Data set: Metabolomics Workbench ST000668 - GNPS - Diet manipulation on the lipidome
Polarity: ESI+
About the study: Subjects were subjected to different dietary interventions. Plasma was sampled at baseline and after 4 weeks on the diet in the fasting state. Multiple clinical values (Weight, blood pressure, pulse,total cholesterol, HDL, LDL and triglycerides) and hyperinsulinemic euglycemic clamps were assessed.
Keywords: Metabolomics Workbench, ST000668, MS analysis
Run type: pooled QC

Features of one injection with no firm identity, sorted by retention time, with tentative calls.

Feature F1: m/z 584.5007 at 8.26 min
133.100 5 C10H13+
135.114 6
147.117 9 C11H15+
161.132 5 C12H17+
199.131 5
243.214 5
287.275 3
369.351 100 C27H45+
553.457 29 C37H61O3+ (loss of CH5N)
576.532 81
584.495 17
ID: A weak lead: CE 11:2;O, C38H62O3, [M+NH4]+. Estimated probability 0.62.

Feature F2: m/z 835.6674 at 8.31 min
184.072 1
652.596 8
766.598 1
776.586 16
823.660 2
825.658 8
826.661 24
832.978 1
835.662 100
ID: Best ion formula, uncertain: C47H93N2NaO6P+. A better scan would help confirm this.

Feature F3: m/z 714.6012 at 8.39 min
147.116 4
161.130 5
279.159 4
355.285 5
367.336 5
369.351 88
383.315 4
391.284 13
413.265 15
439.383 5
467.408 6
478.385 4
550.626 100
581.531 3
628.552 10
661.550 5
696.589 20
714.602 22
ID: Best ion formula, uncertain: C45H80NO5+. This ion alone may not settle the call.

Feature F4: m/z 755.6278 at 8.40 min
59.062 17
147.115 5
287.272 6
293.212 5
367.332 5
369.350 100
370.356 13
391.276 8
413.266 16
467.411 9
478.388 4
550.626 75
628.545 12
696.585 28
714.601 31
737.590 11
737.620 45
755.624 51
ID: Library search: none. Candidate ion formulas, none certain: C47H83N2O5+ 0.14. Losses from the precursor: H2O to 737.620.

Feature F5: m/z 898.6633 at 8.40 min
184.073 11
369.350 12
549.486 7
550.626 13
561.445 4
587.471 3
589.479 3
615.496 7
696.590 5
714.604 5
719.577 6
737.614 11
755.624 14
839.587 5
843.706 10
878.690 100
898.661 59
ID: Best ion formula, uncertain: C52H94NNaO7P+. This ion alone may not settle the call.

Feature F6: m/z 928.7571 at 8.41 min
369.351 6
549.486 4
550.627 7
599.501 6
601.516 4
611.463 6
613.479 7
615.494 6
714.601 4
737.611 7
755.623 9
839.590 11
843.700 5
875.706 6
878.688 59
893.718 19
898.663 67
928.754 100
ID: Best ion formula, uncertain: C57H102NO8+. A better scan would help confirm this. Much of the strong signal is not assigned to this ion.

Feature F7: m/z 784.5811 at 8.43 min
147.042 2
165.053 3 C9H9O3+
184.072 20 C5H15NO4P+
203.107 2 C13H15O2+
221.117 4 C13H17O3+
259.168 6 C17H23O2+
309.204 2 C18H29O4+
369.350 21 C27H45+
473.396 2 C31H53O3+
529.455 13
579.528 39
607.548 2 C42H71O2+
631.620 4
642.604 6
677.542 1
694.544 9 C44H72NO5+ (loss of H11O3P)
725.495 4
784.578 100 C44H83NO8P+ (precursor)
ID: Likely formula C44H82NO8P ([M+H]+, ion C44H83NO8P+). Likely class: Glycerophospholipids. Estimated probability 0.74.

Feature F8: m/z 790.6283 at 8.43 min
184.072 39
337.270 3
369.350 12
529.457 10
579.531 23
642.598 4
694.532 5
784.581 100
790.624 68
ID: The ion is C44H89NO8P+.
